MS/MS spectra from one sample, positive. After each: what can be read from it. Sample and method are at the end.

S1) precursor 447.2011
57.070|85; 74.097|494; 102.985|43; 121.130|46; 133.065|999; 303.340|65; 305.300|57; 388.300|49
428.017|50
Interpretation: Tentative composition C24H31O8+. Confidence 0.52. RT = 4.1 min

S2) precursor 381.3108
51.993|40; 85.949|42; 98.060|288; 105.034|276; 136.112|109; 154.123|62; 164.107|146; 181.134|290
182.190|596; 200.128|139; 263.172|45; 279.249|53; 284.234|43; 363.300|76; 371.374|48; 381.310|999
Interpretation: Precursor loses H2O to 363.300. Tentative composition C22H41N2O3+. Confidence 0.83. RT = 4.2 min

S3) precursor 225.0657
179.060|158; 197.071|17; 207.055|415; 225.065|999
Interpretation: Precursor loses H2O to 207.055, CH2O2 to 179.060. Likely phenazine-1-carboxylic acid, O=C(O)c1cccc2nc3ccccc3nc12 (C13H8N2O2, [M+H]+). Likely class: Diazanaphthalenes. Confidence 0.90. RT = 4.2 min.
Chance of each structure for C13H8N2O2 [M+H]+: phenazine-1-carboxylic acid, O=C(O)c1cccc2nc3ccccc3nc12, p=0.90 | something else, p=0.10

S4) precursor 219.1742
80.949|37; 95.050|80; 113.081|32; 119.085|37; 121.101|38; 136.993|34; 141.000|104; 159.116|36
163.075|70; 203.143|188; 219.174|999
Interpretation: C15H23O+; most likely C15H22O as [M+H]+. No structure assigned. Confidence 0.90. RT = 4.2 min.
Chance of each structure for C15H22O [M+H]+: Turmerone, CC(C)=CC(=O)CC(C)C1=CCC(C)=CC1, p=0.28 | Tumerone, CC(C)=CC(=O)CC(C)C1=CC=C(C)CC1, p=0.04 | 1-(4-methylcyclohepta-1,3,6-trien-1-yl)heptan-3-one, CCCCC(=O)CCC1=CC=C(C)CC=C1, p=0.04 | something else, p=0.64

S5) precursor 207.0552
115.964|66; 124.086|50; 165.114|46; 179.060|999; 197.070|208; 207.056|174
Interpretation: Precursor loses CO to 179.060. [M+H-H2O]+ of C13H8N2O2; best candidate, uncertain: phenazine-1-carboxylic acid, O=C(O)c1cccc2nc3ccccc3nc12. This ion alone may not settle the call. Confidence 0.53. RT = 4.3 min

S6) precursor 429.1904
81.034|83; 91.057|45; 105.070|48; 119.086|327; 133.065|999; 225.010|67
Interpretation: Tentative composition C24H29O7+. Confidence 0.88. RT = 4.4 min

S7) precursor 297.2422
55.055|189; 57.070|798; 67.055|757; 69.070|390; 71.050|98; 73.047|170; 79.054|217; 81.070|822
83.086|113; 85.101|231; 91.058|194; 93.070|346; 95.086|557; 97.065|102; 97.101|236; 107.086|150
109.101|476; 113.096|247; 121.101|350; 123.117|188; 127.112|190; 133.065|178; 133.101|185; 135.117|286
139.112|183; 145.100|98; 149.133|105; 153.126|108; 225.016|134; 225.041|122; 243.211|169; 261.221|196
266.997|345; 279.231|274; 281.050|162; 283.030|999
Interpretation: Precursor loses H2O to 279.231, 2 H2O to 261.221, 3 H2O to 243.211. Composition C18H33O3+; not identified further. Confidence 1.00. RT = 4.4 min

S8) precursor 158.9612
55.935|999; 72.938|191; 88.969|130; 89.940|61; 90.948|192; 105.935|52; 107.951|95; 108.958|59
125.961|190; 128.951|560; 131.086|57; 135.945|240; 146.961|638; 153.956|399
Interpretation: Likely inorganic or metal-containing ion. Confidence 0.80. RT = 4.4 min

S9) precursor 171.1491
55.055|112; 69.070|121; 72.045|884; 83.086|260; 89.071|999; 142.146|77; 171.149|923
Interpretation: C9H19N2O+; most likely C9H18N2O as [M+H]+. No structure assigned. Confidence 0.89. RT = 4.4 min.
Chance of each structure for C9H18N2O [M+H]+: 3-Cyclohexyl-1,1-dimethylurea, CN(C)C(=O)NC1CCCCC1, p=0.27 | something else, p=0.73

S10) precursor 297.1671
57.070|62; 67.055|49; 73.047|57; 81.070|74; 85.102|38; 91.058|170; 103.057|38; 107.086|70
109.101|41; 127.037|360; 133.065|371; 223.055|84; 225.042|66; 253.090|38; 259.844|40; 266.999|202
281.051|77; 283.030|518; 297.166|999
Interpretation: Tentative composition C14H26NaO5+. This ion alone may not settle the call. RT = 4.4 min

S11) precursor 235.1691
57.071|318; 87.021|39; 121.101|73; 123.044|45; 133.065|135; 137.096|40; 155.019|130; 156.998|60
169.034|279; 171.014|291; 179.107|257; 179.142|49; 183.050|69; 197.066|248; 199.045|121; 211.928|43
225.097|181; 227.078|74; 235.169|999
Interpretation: Precursor loses C4H8 to 179.107. C15H23O2+; most likely C15H22O2 as [M+H]+. No structure assigned. RT = 4.6 min

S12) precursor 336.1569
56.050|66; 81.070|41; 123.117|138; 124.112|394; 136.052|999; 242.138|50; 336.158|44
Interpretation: Tentative composition C15H27ClNO5+. Confidence 0.50. RT = 4.6 min.
Chance of each structure for C15H26ClNO5 [M+H]+: CC1(C)CC(OC(=O)CCC(=O)O)CC(C)(C)N1OCCCl (in silico), p=0.15 | something else, p=0.85

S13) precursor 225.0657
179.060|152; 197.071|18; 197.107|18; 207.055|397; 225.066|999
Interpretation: Precursor loses H2O to 207.055, CH2O2 to 179.060. Likely phenazine-1-carboxylic acid, O=C(O)c1cccc2nc3ccccc3nc12 (C13H8N2O2, [M+H]+). Likely class: Diazanaphthalenes. Confidence 0.90. RT = 4.7 min.
Chance of each structure for C13H8N2O2 [M+H]+: phenazine-1-carboxylic acid, O=C(O)c1cccc2nc3ccccc3nc12, p=0.90 | something else, p=0.10

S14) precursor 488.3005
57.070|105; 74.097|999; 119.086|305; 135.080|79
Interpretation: Low-mass fragments fit 135.080 C9H11O+, 119.086 C9H11+, 74.097 C4H12N+. Ranked ion formulas (unconfirmed): C28H42NO6+ 0.87. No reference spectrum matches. RT = 4.7 min

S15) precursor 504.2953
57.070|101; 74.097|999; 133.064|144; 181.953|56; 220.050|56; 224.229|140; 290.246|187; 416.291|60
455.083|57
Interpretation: Low-mass fragments fit 133.064 C9H9O+, 74.097 C4H12N+. Ranked ion formulas (unconfirmed): C28H42NO7+ 0.39. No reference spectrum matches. RT = 4.7 min

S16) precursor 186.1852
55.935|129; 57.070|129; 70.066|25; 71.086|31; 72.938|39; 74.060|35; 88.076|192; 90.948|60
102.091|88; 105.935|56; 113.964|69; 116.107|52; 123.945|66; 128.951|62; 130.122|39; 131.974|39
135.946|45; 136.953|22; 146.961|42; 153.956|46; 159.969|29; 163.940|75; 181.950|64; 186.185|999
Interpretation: Precursor loses C4H8 to 130.122. Composition C11H24NO+; not identified further. This scan alone may not settle the call. RT = 4.8 min

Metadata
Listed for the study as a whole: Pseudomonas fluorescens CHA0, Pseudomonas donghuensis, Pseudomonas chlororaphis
Acquired on: Q Exactive HF
Preparation in this study: Dichloromethane extraction of bacterial cultures; Q Exactive HF LC-MS/MS.
Extract: dichloromethane
Data set: Soil Pseudomonas - GAC signal identification
